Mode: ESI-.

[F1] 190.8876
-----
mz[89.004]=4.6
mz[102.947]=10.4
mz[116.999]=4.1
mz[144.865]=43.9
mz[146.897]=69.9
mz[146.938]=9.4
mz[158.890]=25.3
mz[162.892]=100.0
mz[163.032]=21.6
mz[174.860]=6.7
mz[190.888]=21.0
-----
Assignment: Likely inorganic or metal-containing ion. The spectrum may be mixed. RT = 27.6 min Collision energy 21.5.

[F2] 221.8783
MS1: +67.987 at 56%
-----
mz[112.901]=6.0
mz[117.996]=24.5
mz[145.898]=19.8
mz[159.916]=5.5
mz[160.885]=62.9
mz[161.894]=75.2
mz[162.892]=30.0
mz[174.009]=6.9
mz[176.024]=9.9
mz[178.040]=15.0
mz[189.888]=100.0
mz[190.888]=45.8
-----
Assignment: Likely inorganic or metal-containing ion. RT = 27.6 min Collision energy 21.5.

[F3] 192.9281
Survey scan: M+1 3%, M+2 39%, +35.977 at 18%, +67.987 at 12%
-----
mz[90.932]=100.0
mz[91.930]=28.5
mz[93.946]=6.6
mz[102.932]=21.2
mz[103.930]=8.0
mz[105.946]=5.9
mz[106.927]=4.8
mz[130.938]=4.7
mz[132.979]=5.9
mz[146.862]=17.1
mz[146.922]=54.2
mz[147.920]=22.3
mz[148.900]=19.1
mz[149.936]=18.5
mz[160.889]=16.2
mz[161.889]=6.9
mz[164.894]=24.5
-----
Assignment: Likely inorganic or metal-containing ion. RT = 27.6 min Collision energy 21.5.

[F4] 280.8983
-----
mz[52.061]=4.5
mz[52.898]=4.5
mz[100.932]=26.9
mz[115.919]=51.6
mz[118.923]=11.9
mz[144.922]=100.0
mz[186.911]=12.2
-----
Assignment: Likely inorganic or metal-containing ion. RT = 27.6 min Collision energy 21.5.

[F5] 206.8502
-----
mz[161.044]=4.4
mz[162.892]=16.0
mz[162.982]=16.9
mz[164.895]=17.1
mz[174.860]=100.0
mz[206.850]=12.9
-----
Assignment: Likely inorganic or metal-containing ion. The spectrum may be mixed. RT = 27.6 min Collision energy 21.5.

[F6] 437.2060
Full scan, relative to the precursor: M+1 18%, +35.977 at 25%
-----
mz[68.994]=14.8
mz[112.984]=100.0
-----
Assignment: Tentative composition C23H30N2NaO5-. This ion alone may not settle the call. RT = 27.6 min Collision energy 21.5.

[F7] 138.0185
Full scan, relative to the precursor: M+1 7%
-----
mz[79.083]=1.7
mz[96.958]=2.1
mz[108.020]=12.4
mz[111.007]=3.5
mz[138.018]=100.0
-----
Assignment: Likely inorganic or metal-containing ion. A better scan would help confirm this. RT = 27.6 min Collision energy 21.5.

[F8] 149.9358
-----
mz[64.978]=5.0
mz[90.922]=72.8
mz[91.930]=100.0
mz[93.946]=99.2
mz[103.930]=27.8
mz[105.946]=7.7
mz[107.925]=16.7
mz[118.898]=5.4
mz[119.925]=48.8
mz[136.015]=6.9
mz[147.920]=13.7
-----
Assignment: Likely inorganic or metal-containing ion. RT = 27.7 min Collision energy 21.5.

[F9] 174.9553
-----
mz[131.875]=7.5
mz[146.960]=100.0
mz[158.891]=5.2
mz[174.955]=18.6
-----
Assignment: Likely inorganic or metal-containing ion. RT = 27.7 min Collision energy 21.5.

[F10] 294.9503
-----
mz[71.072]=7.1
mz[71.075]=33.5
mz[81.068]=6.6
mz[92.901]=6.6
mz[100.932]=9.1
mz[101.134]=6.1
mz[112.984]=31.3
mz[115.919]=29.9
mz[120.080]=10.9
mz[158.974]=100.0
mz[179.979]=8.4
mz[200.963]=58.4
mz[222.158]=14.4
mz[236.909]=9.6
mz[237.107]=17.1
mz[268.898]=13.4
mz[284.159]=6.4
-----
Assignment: Likely inorganic or metal-containing ion. RT = 27.7 min Collision energy 21.5.

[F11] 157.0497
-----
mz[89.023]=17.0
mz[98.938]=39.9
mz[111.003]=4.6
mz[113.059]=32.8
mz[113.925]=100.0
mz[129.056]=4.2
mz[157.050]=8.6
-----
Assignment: Likely inorganic or metal-containing ion. A better scan would help confirm this. The spectrum may be mixed. RT = 27.7 min Collision energy 21.5.

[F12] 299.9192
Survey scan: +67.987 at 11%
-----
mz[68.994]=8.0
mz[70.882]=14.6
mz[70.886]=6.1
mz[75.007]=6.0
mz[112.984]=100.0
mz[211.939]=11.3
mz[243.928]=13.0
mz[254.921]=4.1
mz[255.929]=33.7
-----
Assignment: Likely inorganic or metal-containing ion. RT = 27.7 min Collision energy 21.5.

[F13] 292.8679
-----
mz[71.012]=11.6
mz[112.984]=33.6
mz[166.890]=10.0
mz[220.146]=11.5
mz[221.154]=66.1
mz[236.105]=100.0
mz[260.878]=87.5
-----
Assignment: Likely inorganic or metal-containing ion. A better scan would help confirm this. The spectrum may be mixed. RT = 27.7 min Collision energy 21.5.

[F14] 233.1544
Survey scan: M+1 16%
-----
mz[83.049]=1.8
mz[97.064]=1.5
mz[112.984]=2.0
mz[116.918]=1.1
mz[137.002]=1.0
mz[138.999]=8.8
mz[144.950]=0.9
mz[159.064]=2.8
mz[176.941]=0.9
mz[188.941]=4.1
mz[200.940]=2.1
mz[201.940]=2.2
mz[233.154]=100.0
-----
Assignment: Likely inorganic or metal-containing ion. A better scan would help confirm this. RT = 27.7 min Collision energy 21.5.

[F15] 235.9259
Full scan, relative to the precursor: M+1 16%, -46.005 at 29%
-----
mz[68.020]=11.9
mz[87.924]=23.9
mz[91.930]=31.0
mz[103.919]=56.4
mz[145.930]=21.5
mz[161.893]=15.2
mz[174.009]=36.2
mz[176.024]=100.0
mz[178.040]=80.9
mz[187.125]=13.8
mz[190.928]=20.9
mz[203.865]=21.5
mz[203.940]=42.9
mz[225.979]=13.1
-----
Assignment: Likely inorganic or metal-containing ion. RT = 27.7 min Collision energy 21.5.

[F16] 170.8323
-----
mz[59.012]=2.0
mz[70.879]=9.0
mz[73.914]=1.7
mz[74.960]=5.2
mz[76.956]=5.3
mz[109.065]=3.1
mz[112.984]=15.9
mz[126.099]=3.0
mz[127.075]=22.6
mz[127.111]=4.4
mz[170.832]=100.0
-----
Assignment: Likely inorganic or metal-containing ion. The spectrum may be mixed. RT = 27.7 min Collision energy 21.5.

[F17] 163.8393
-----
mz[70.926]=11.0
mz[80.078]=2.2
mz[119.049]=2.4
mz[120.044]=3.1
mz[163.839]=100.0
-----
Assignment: Likely inorganic or metal-containing ion. A better scan would help confirm this. RT = 27.7 min Collision energy 21.5.

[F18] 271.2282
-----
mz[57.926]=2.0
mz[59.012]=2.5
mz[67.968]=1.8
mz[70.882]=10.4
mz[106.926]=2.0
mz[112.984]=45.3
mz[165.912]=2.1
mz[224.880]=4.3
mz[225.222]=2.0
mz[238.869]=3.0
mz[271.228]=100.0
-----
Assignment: Tentative composition C16H31O3-. A better scan would help confirm this. The spectrum may be mixed. RT = 27.7 min Collision energy 21.5.

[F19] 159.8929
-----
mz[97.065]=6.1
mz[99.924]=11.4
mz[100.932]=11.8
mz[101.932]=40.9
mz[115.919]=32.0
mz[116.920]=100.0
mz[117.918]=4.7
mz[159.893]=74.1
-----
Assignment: Likely inorganic or metal-containing ion. The spectrum may be mixed. RT = 27.7 min Collision energy 21.5.

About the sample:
Organism: Solanum lycopersicum
Acquired on: Thermo Q Exactive Plus Orbitrap
Study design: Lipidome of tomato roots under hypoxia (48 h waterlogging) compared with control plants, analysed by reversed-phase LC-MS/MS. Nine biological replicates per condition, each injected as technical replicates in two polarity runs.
Material: roots
Extract: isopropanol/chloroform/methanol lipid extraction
Strain: Moneymaker
Treatment: hypoxia (48 h waterlogging)
Method: C30 reversed phase, negative mode
Title: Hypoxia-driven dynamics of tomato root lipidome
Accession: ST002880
